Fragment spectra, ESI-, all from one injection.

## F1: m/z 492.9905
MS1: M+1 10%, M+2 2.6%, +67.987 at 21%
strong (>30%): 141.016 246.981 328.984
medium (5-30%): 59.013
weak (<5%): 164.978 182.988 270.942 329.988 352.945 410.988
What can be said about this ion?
Reads as inorganic or metal-containing ion. RT 449 s. Collision energy 35.

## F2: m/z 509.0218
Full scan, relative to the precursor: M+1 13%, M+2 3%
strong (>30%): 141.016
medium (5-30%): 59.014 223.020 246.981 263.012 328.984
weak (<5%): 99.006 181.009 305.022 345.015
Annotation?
Probably not a sample metabolite as such: salt cluster ion, C12H19O13Na6-. RT 449 s. Collision energy 35.

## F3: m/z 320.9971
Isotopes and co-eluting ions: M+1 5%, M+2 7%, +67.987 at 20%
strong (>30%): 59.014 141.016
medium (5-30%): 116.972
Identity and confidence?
Probably not a sample metabolite as such: salt cluster ion, C8H12O8Na2K-. RT 449 s. Collision energy 35.

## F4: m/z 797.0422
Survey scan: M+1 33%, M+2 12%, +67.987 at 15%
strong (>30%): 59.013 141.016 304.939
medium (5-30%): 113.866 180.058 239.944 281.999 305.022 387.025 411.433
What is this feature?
Probably not a sample metabolite as such: salt cluster ion, C20H30O20Na9-. A better scan would help confirm this. RT 449 s. Collision energy 35.

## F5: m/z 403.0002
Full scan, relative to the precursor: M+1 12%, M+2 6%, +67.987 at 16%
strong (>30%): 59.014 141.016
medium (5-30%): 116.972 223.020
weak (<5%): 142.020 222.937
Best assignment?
Probably not a sample metabolite as such: salt cluster ion, C8H15O12PNa3-. RT 449 s. Collision energy 35.

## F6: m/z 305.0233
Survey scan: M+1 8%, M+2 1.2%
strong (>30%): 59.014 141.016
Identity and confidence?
Probably not a sample metabolite as such: salt cluster ion, C8H12O8Na3-. RT 450 s. Collision energy 35.

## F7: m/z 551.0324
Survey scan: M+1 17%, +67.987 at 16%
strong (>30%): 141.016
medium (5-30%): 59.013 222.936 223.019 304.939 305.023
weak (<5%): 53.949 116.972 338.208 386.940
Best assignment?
Probably not a sample metabolite as such: salt cluster ion, C14H21O14Na6-. RT 450 s. Collision energy 35.

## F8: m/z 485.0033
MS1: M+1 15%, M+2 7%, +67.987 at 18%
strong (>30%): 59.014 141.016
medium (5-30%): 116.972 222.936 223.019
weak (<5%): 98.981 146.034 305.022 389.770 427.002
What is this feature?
Probably not a sample metabolite as such: salt cluster ion, C12H18O12Na4K-. RT 451 s. Collision energy 35.

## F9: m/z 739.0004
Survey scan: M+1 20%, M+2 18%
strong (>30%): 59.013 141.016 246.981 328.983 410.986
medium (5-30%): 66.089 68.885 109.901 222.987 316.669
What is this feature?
No confident formula. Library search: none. RT 451 s. Collision energy 35.

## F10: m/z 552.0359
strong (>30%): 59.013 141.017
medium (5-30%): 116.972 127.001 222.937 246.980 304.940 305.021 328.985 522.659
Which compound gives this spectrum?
Reads as inorganic or metal-containing ion. RT 451 s. Collision energy 35.

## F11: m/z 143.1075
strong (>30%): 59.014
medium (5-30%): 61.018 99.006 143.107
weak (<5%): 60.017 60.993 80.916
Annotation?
C8H15O2-; most likely C8H16O2 as [M-H]-. No structure assigned. A better scan would help confirm this. The spectrum may be mixed. RT 451 s. Collision energy 35.
Possible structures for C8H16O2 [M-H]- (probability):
27% octanoate, CCCCCCCC(=O)O
3% Hexyl acetate, CCCCCCOC(C)=O
70% not listed
Peak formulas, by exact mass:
59.014 C2H3O2- (loss of C6H12)
143.107 C8H15O2- precursor

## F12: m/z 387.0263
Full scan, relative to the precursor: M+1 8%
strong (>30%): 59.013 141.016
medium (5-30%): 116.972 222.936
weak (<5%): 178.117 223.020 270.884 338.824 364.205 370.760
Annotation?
Probably not a sample metabolite as such: salt cluster ion, C10H15O10Na4-. RT 452 s. Collision energy 35.

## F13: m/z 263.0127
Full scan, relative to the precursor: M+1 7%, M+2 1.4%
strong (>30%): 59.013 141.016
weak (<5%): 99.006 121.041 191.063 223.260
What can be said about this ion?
Probably not a sample metabolite as such: salt cluster ion, C6H10O7Na3-. RT 452 s. Collision energy 35.

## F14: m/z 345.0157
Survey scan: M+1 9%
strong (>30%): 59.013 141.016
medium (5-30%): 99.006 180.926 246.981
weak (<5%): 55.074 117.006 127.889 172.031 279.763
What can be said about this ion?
Probably not a sample metabolite as such: salt cluster ion, C8H13O9Na4-. RT 452 s. Collision energy 35.

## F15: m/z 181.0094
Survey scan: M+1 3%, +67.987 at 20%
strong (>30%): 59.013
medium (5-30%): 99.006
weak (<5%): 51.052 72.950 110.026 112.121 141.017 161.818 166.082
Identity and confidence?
Probably not a sample metabolite as such: salt cluster ion, C4H7O5Na2-. RT 452 s. Collision energy 35.

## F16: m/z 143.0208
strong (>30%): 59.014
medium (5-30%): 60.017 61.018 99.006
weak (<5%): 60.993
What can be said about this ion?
Best ion formula, uncertain: C3H3N4O3-. The spectrum may be mixed. RT 453 s. Collision energy 35.

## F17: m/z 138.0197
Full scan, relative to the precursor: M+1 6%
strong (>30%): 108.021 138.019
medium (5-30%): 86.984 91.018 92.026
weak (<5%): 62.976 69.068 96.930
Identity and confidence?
C6H4NO3-; most likely C6H5NO3 as [M-H]-. No structure assigned. RT 453 s. Collision energy 35.

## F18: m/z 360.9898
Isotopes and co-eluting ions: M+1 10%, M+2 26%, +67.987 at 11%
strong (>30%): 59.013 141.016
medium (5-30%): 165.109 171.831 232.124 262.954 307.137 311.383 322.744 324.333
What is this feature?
Probably not a sample metabolite as such: salt cluster ion, C6H13O11PNa3-. RT 453 s. Collision energy 35.

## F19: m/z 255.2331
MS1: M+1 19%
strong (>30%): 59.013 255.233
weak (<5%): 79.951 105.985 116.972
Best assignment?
C16H31O2-; most likely C16H32O2 as [M-H]-. No structure assigned. RT 453 s. Collision energy 35.
Possible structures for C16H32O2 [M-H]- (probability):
9% tetradecan-2-yl acetate, CCCCCCCCCCCCC(C)OC(C)=O
7% tetradecan-6-yl acetate, CCCCCCCCC(CCCCC)OC(C)=O
7% Tetradecyl acetate, CCCCCCCCCCCCCCOC(C)=O
7% tetradecan-7-yl acetate, CCCCCCCC(CCCCCC)OC(C)=O
70% not listed
Peak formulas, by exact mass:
59.013 C2H3O2-
255.233 C16H31O2- precursor

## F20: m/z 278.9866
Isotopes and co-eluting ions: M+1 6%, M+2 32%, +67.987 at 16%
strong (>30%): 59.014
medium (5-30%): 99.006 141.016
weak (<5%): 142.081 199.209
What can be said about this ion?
Probably not a sample metabolite as such: salt cluster ion, C4H10O9PNa2-. RT 453 s. Collision energy 35.

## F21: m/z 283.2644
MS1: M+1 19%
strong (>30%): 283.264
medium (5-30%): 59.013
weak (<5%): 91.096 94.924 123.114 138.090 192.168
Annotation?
Composition C18H35O2-; not identified further. RT 454 s. Collision energy 35.

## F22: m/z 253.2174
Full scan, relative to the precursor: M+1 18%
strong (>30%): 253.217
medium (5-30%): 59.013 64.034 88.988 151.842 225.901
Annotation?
C16H29O2-; most likely C16H30O2 as [M-H]-. No structure assigned. RT 454 s. Collision energy 35.

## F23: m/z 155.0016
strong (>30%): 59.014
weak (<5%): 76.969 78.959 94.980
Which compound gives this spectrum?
Best ion formula, uncertain: C3H7O5S-. The call may need more than this one scan. RT 454 s. Collision energy 35.
Possible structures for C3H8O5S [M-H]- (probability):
45% LLQ, O=S(=O)(O)CC(O)CO
3% 2,2-dihydroxypropane-1-sulfonic acid, CC(O)(O)CS(=O)(=O)O
52% not listed
Peak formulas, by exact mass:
59.014 C2H3O2- (loss of CH4O3S)

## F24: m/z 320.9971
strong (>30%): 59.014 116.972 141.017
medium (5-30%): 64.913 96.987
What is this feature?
Probably not a sample metabolite as such: salt cluster ion, C8H12O8Na2K-. The spectrum may be mixed. RT 455 s. Collision energy 35.

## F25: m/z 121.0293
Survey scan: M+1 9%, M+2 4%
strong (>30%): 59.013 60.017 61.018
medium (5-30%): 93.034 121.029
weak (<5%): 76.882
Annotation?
C7H5O2-; most likely C7H6O2 as [M-H]-. No structure assigned. RT 455 s. Collision energy 35.

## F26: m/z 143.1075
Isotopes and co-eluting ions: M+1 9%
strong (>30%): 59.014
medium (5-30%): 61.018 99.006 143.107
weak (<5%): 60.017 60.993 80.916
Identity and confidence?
C8H15O2-; most likely C8H16O2 as [M-H]-. No structure assigned. RT 455 s. Collision energy 35.
Possible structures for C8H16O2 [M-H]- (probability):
27% octanoate, CCCCCCCC(=O)O
6% Hexyl acetate, CCCCCCOC(C)=O
67% not listed
Peak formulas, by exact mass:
59.014 C2H3O2- (loss of C6H12)
143.107 C8H15O2- precursor

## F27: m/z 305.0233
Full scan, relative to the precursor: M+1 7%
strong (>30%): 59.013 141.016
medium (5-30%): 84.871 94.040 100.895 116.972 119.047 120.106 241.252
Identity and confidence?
Probably not a sample metabolite as such: salt cluster ion, C8H12O8Na3-. A better scan would help confirm this. RT 456 s. Collision energy 35.

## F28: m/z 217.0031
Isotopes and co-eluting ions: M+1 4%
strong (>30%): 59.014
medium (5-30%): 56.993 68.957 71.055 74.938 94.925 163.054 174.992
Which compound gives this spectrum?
Mass differences fit C2H2O to 174.992. Candidate ion formulas, none certain: C4H11O6P2- (score 0.15, explains 29%). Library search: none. RT 456 s. Collision energy 35.

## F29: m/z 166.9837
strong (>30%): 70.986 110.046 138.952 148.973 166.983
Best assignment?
Reads as inorganic or metal-containing ion. RT 456 s. Collision energy 35.

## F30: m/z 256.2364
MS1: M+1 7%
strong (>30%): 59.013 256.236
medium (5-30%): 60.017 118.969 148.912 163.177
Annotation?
Composition C16H31O2-; not identified further. What was isolated is the M+1 isotope of that ion. RT 456 s. Collision energy 35.

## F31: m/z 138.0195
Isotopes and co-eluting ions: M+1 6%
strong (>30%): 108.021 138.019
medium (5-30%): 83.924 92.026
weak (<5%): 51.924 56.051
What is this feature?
C6H4NO3-; most likely C6H5NO3 as [M-H]-. No structure assigned. RT 457 s. Collision energy 35.

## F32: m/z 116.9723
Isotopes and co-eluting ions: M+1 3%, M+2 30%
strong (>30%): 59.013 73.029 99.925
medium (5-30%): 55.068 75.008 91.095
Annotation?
No confident formula. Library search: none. RT 458 s. Collision energy 35.

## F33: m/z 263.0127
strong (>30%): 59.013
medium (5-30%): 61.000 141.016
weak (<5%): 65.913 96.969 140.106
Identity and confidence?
Probably not a sample metabolite as such: salt cluster ion, C6H10O7Na3-. The spectrum may be mixed. RT 458 s. Collision energy 35.

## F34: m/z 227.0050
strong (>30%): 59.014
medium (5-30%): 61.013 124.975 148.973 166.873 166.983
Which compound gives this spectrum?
Candidate ion formulas, none certain: C6H11O5S2- (score 0.68, explains 69%). The first would be C6H12O5S2 as [M-H]-. Assuming C6H11O5S2-: peaks explained: 166.983 C4H7O3S2-, 148.973 C4H5O2S2-, 59.014 C2H3O2-. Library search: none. The spectrum may be mixed. RT 458 s. Collision energy 35.

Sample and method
Species: Vibrio cholerae
Acquired on: Thermo Fusion Orbitrap
Run details: material: bacterial cells; strain: N16961 background; method: hilic neg; sample source: Bacterial origin; factor: mutanat
Data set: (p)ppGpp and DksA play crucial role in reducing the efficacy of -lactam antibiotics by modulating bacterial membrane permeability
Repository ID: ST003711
